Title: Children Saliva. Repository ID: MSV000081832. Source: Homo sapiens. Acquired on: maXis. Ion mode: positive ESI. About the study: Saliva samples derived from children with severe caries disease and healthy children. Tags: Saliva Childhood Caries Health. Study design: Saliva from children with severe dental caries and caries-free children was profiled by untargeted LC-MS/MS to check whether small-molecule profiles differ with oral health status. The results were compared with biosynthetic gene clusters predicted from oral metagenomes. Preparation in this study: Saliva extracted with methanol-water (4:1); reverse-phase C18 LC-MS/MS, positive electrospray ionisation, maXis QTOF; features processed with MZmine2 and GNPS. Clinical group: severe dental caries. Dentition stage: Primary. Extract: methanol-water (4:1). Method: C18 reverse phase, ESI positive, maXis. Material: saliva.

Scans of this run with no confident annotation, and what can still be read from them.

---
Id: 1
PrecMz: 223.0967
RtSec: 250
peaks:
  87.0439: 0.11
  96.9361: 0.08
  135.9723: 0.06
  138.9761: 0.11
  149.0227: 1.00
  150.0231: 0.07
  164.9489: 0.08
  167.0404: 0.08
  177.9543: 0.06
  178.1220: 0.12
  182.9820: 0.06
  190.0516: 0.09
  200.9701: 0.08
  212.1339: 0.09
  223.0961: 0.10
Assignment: Likely formula C12H14O4 ([M+H]+, ion C12H15O4+).
Annotated peaks: 87.0439 = C4H7O2+ (C8H8O2 lost); 149.0227 = C8H5O3+ (C4H10O lost); 223.0961 = precursor
Ranked candidates for C12H14O4 [M+H]+: Diethyl phthalate, CCOC(=O)c1ccccc1C(=O)OCC (0.44); Monobutyl phthalate, CCCCOC(=O)c1ccccc1C(=O)O (0.07); something else (0.49)

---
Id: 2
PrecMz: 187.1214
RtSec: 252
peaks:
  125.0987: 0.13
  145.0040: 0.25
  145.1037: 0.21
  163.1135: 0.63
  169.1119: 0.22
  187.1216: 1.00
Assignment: Composition C10H16N2Na+; not identified further. Another ion of the same compound would help confirm this.

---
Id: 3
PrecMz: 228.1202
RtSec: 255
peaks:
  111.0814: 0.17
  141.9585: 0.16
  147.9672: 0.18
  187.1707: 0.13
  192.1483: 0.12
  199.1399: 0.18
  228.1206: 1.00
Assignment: Composition C9H19NNaO4+; not identified further. Another ion of the same compound would help confirm this.

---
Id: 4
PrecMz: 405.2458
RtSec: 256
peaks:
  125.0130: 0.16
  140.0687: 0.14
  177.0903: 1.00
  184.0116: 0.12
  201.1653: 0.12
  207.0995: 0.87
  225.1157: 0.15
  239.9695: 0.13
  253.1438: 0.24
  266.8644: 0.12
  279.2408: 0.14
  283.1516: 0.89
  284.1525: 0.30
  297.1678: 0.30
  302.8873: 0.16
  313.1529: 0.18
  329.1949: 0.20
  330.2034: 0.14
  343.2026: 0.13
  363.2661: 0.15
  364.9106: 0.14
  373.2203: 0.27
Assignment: Tentative composition C16H33N6O6+.
Annotated peaks: 140.0687 = C5H8N4O+•; 177.0903 = C11H13O2+; 184.0116 = C6H4N2O5+•; 207.0995 = C8H11N6O+ (C8H22O5 lost); 283.1516 = C13H21N3O4+•; 297.1678 = C14H23N3O4+•; 330.2034 = C15H28N3O5+ (CH5N3O lost); 373.2203 = C15H29N6O5+ (CH4O lost)
Ranked candidates for C16H32N6O6 [M+H]+: CCOCN(COC)c1nc(N(COC)COC)nc(N(COC)COC)n1 (0.37); something else (0.63)

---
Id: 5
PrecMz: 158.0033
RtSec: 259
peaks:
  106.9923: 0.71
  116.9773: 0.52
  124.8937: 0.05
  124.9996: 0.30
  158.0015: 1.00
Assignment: Likely inorganic or metal-containing ion. This scan alone may not settle the call.

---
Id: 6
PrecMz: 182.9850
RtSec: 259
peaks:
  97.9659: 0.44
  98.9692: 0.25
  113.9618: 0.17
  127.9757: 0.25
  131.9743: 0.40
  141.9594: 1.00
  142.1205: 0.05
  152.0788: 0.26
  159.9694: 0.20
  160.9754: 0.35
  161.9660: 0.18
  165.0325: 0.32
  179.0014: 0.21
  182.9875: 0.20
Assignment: Likely inorganic or metal-containing ion. This scan alone may not settle the call.

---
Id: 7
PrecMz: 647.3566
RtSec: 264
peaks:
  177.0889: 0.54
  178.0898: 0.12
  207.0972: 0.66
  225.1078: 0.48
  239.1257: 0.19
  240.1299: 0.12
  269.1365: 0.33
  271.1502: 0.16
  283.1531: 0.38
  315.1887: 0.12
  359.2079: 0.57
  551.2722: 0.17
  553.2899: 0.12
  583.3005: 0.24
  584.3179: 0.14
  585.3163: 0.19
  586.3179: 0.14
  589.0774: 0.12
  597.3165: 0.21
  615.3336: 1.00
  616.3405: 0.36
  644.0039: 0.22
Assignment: [M+H]+ of C24H46N12O9; best candidate, uncertain: COCN(COC)c1nc(NCOCNc2nc(N(COC)COC)nc(N(COC)COC)n2)nc(N(COC)COC)n1. This scan alone may not settle the call.
Annotated peaks: 177.0889 = C7H9N6+; 207.0972 = C7H15N2O5+; 239.1257 = C9H15N6O2+; 553.2899 = C18H39N11O9+•; 586.3179 = C23H42N10O8+•; 615.3336 = C23H43N12O8+ (CH4O lost); 616.3405 = C23H44N12O8+•
Ranked candidates for C24H46N12O9 [M+H]+: COCN(COC)c1nc(NCOCNc2nc(N(COC)COC)nc(N(COC)COC)n2)nc(N(COC)COC)n1 (0.51); something else (0.49)

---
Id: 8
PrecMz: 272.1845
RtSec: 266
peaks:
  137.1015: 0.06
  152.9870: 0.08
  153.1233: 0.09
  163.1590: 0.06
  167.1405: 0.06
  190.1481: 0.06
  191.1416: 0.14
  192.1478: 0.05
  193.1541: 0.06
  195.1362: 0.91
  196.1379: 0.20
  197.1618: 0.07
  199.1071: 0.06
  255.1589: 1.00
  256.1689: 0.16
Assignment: Tentative composition C14H26NO4+. This scan alone may not settle the call.
